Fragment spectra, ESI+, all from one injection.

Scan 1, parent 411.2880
strong (>30%): 75.0443 [C3H7O2+] 112.9999 [CH6O4P+]
medium (5-30%): 57.0340 [C3H5O+] 57.0703 [C4H9+] 71.0859 [C5H11+] 85.1013 [C6H13+] 169.0266 [C4H10O5P+]
weak (<5%): 93.1086 105.0296 151.1497 173.1838 193.9360 250.3161
ID: Tentatively mlpa(O-16:0), CCCCCCCCCCCCCCCCOCC(O)COP(=O)(O)OC or a related isomer (C20H43O6P, [M+H]+). Confidence 0.63. Retention time: 505 s.
Structure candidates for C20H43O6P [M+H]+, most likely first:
- mlpa(O-16:0), CCCCCCCCCCCCCCCCOCC(O)COP(=O)(O)OC 0.63
- none of these 0.37

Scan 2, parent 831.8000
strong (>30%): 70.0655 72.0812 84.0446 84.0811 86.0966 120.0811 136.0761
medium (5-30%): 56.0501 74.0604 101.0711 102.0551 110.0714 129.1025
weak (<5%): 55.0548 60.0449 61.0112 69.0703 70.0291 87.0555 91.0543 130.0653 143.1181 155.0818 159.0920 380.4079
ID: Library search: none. No formula scored well. By mass alone: 136.0761 C8H10NO+, 129.1025 C6H13N2O+, 120.0811 C8H10N+, 110.0714 C5H8N3+, 102.0551 C4H8NO2+, 101.0711 C4H9N2O+, 86.0966 C5H12N+, 84.0811 C5H10N+, 84.0446 C4H6NO+, 74.0604 C3H8NO+, 72.0812 C4H10N+, 70.0655 C4H8N+, 56.0501 C3H6N+. Often a marker: 136.0761 (tyrosine immonium), 120.0811 (phenylalanine immonium), 110.0714 (histidine immonium); isomers are possible. Retention time: 318 s.

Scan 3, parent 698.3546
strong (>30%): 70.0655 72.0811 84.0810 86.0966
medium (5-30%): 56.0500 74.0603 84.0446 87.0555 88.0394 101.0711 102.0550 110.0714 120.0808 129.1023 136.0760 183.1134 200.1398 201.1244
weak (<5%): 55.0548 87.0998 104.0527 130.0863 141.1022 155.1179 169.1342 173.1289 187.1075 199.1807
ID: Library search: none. No formula scored well. By mass alone: 136.0760 C8H10NO+, 129.1023 C6H13N2O+, 120.0808 C8H10N+, 110.0714 C5H8N3+, 102.0550 C4H8NO2+, 101.0711 C4H9N2O+, 88.0394 C3H6NO2+, 87.0555 C3H7N2O+, 86.0966 C5H12N+, 84.0810 C5H10N+, 84.0446 C4H6NO+, 74.0603 C3H8NO+, 72.0811 C4H10N+, 70.0655 C4H8N+, 56.0500 C3H6N+. Often a marker: 120.0808 (phenylalanine immonium), 110.0714 (histidine immonium), 86.0966 (leucine or isoleucine immonium); isomers are possible. Retention time: 220 s.

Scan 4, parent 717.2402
strong (>30%): 70.0656 [C4H8N+] 72.0812 [C4H10N+] 86.0967 [C5H12N+]
medium (5-30%): 56.0500 [C3H6N+] 60.0449 [C2H6NO+] 84.0447 [C4H6NO+] 84.0811 [C5H10N+] 101.0713 [C4H9N2O+] 102.0549 [C4H8NO2+] 104.0530 [C4H10NS+] 106.0653 [C7H8N+] 110.0715 [C5H8N3+] 120.0810 [C8H10N+] 129.1024 [C6H13N2O+] 136.0761 [C8H10NO+] 143.1182 [C7H15N2O+] 159.0920 [C10H11N2+] 163.0716 [C5H11N2O4+] 167.0820 [C8H11N2O2+] 174.0588 [C7H12NO2S+] 185.0923 [C8H13N2O3+] 191.0847 [C7H15N2O2S+] 201.0661 201.1238 [C9H17N2O3+] 324.1378
weak (<5%): 87.1001 170.0603 307.1111
ID: Ion formula probably C32H41N6O9S2+. A better scan would help confirm this. Confidence 0.79. Retention time: 203 s.

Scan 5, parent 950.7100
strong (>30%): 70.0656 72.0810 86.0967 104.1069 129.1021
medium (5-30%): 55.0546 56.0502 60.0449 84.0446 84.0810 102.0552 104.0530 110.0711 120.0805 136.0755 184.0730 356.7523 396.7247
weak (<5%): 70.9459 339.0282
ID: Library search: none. No formula scored well. By mass alone: 120.0805 C8H10N+, 110.0711 C5H8N3+, 104.1069 C5H14NO+, 102.0552 C4H8NO2+, 86.0967 C5H12N+, 84.0810 C5H10N+, 84.0446 C4H6NO+, 72.0810 C4H10N+, 70.0656 C4H8N+, 60.0449 C2H6NO+, 56.0502 C3H6N+, 55.0546 C4H7+. Often a marker: 104.1069 (choline), 70.0656 (proline immonium); isomers are possible. Retention time: 364 s.

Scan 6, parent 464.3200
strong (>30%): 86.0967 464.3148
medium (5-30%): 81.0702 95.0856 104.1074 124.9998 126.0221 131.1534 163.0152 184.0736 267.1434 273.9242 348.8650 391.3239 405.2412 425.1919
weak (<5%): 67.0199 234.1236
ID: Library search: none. No formula scored well. By mass alone: 104.1074 C5H14NO+, 95.0856 C7H11+, 86.0967 C5H12N+, 81.0702 C6H9+. Often a marker: 104.1074 (choline); isomers are possible. Retention time: 354 s.

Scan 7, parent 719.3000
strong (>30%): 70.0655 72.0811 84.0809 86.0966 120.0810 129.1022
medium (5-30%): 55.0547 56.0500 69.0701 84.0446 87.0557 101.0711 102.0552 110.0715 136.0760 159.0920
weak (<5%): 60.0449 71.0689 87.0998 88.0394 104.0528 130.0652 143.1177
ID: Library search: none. Candidate ion formulas, none certain: C30H47N4O16+ 0.11. By mass alone: 159.0920 C10H11N2+, 136.0760 C8H10NO+, 129.1022 C6H13N2O+, 120.0810 C8H10N+, 110.0715 C5H8N3+, 102.0552 C4H8NO2+, 101.0711 C4H9N2O+, 87.0557 C3H7N2O+, 86.0966 C5H12N+, 84.0809 C5H10N+, 84.0446 C4H6NO+, 72.0811 C4H10N+, 70.0655 C4H8N+, 69.0701 C5H9+, 56.0500 C3H6N+, 55.0547 C4H7+. Often a marker: 136.0760 (tyrosine immonium), 120.0810 (phenylalanine immonium), 110.0715 (histidine immonium); isomers are possible. Retention time: 278 s.

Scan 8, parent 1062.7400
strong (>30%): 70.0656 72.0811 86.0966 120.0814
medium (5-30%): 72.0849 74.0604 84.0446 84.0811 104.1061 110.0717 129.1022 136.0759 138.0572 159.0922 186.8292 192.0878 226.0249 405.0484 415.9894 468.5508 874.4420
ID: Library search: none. No formula scored well. By mass alone: 159.0922 C10H11N2+, 136.0759 C8H10NO+, 129.1022 C6H13N2O+, 120.0814 C8H10N+, 110.0717 C5H8N3+, 86.0966 C5H12N+, 84.0811 C5H10N+, 84.0446 C4H6NO+, 74.0604 C3H8NO+, 72.0811 C4H10N+, 70.0656 C4H8N+. Often a marker: 120.0814 (phenylalanine immonium), 86.0966 (leucine or isoleucine immonium), 84.0811 (lysine or pipecolate immonium); isomers are possible. Retention time: 345 s.

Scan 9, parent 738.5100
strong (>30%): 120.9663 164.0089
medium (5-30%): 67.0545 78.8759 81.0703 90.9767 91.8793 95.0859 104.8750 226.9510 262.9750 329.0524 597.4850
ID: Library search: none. No formula scored well. By mass alone: 95.0859 C7H11+, 81.0703 C6H9+, 67.0545 C5H7+. Retention time: 707 s.

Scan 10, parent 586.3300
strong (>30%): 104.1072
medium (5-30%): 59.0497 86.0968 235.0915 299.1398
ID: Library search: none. No formula scored well. By mass alone: 104.1072 C5H14NO+, 86.0968 C5H12N+, 59.0497 C3H7O+. Often a marker: 104.1072 (choline), 86.0968 (leucine or isoleucine immonium); isomers are possible. Retention time: 395 s.

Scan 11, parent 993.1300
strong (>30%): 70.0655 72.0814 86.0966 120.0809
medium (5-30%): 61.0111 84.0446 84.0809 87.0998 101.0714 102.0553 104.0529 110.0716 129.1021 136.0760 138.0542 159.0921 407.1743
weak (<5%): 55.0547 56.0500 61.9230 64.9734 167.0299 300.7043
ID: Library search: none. No formula scored well. By mass alone: 159.0921 C10H11N2+, 136.0760 C8H10NO+, 120.0809 C8H10N+, 110.0716 C5H8N3+, 102.0553 C4H8NO2+, 101.0714 C4H9N2O+, 86.0966 C5H12N+, 84.0809 C5H10N+, 84.0446 C4H6NO+, 72.0814 C4H10N+, 70.0655 C4H8N+. Often a marker: 136.0760 (tyrosine immonium), 120.0809 (phenylalanine immonium), 110.0716 (histidine immonium); isomers are possible. Retention time: 341 s.

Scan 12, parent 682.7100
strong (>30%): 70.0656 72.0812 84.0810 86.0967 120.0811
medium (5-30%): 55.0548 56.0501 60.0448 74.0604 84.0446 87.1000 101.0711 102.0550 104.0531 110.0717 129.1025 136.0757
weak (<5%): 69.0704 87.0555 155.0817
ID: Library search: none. Candidate ion formulas, none certain: C44H92NO3+ 0.29. By mass alone: 136.0757 C8H10NO+, 129.1025 C6H13N2O+, 120.0811 C8H10N+, 110.0717 C5H8N3+, 102.0550 C4H8NO2+, 101.0711 C4H9N2O+, 86.0967 C5H12N+, 84.0810 C5H10N+, 84.0446 C4H6NO+, 74.0604 C3H8NO+, 72.0812 C4H10N+, 70.0656 C4H8N+, 60.0448 C2H6NO+, 56.0501 C3H6N+, 55.0548 C4H7+. Often a marker: 120.0811 (phenylalanine immonium), 110.0717 (histidine immonium), 86.0967 (leucine or isoleucine immonium); isomers are possible. Retention time: 243 s.

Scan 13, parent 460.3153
strong (>30%): 72.0812 [C4H10N+] 86.0967 [C5H12N+]
medium (5-30%): 70.0655 [C4H8N+] 74.0604 [C3H8NO+] 84.0447 [C4H6NO+] 84.0810 [C5H10N+] 101.0712 [C4H9N2O+] 102.0551 [C4H8NO2+] 110.0717 [C5H8N3+] 129.1025 [C6H13N2O+] 130.0866 [C6H12NO2+] 136.0761 [C8H10NO+] 143.1181 [C7H15N2O+] 147.1131 [C6H15N2O2+] 159.0768 [C6H11N2O3+] 173.1286 [C8H17N2O2+] 187.1444 [C9H19N2O2+] 197.1287 [C10H17N2O2+] 199.1812 [C11H23N2O+] 201.1238 [C9H17N2O3+] 203.1392 [C9H19N2O3+] 213.1239 [C10H17N2O3+] 215.1395 [C10H19N2O3+] 234.1454 [C9H20N3O4+] 258.1451 [C11H20N3O4+] 460.3168 [precursor]
weak (<5%): 131.0816 [C5H11N2O2+] 246.1814 [C11H24N3O3+]
ID: Ion C21H42N5O6+, likely [M+H]+ of C21H41N5O6; structure open. Confidence 0.90. Retention time: 125 s.
Structure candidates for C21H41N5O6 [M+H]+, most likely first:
- CC(C)CC(N)C(=O)NC(C(=O)NC(C(=O)NC(CCCCN)C(=O)O)C(C)C)C(C)O (in silico) 0.06
- CC(C)CC(NC(=O)C(NC(=O)C(N)C(C)C)C(C)O)C(=O)NC(CCCCN)C(=O)O (in silico) 0.04
- none of these 0.90

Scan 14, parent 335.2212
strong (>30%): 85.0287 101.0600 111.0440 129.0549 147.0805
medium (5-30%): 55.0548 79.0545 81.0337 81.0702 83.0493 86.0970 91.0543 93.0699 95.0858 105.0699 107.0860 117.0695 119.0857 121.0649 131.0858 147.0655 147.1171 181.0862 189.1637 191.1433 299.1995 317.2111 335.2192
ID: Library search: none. No formula scored well. Neutral losses: H2O to 317.2111, C6H10O4 to 189.1637. By mass alone: 147.1171 C11H15+, 147.0655 C6H11O4+, 131.0858 C10H11+, 129.0549 C6H9O3+, 121.0649 C8H9O+, 119.0857 C9H11+, 117.0695 C9H9+, 111.0440 C6H7O2+, 107.0860 C8H11+, 105.0699 C8H9+, 101.0600 C5H9O2+, 95.0858 C7H11+, 93.0699 C7H9+, 91.0543 C7H7+, 86.0970 C5H12N+, 85.0287 C4H5O2+, 83.0493 C5H7O+, 81.0702 C6H9+, 81.0337 C5H5O+, 79.0545 C6H7+, 55.0548 C4H7+. Often a marker: 91.0543 (benzyl or tropylium); isomers are possible. Retention time: 233 s.

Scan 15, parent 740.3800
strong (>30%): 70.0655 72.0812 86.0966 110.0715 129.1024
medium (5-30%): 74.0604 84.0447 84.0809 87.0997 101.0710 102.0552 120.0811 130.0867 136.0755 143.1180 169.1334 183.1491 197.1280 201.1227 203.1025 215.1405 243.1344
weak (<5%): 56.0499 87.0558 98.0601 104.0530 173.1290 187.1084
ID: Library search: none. No formula scored well. By mass alone: 143.1180 C7H15N2O+, 130.0867 C6H12NO2+, 129.1024 C6H13N2O+, 120.0811 C8H10N+, 110.0715 C5H8N3+, 102.0552 C4H8NO2+, 101.0710 C4H9N2O+, 86.0966 C5H12N+, 84.0809 C5H10N+, 84.0447 C4H6NO+, 74.0604 C3H8NO+, 72.0812 C4H10N+, 70.0655 C4H8N+. Often a marker: 120.0811 (phenylalanine immonium), 110.0715 (histidine immonium), 86.0966 (leucine or isoleucine immonium); isomers are possible. Retention time: 174 s.

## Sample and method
Source: Mus musculus
MS platform: Q Exactive
Preparation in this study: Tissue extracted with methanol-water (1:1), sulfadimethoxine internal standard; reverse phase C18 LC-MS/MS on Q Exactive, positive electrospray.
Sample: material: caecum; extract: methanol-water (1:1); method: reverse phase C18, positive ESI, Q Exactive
Study: ABX 3D Mouse Plates 1-16
